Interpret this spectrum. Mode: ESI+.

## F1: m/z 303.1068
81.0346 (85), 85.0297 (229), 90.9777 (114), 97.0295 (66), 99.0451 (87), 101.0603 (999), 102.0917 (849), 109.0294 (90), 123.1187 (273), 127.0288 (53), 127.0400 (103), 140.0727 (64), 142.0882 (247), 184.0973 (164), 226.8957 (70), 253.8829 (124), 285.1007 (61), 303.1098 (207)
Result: Tentative composition C13H19O8+. This ion alone may not settle the call. Elutes at 0.9 min.

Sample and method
Source: Zea mays
Mass spectrometer: Q-Exactive
Run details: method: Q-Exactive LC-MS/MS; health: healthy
Title: 3D-Maize I
Accession: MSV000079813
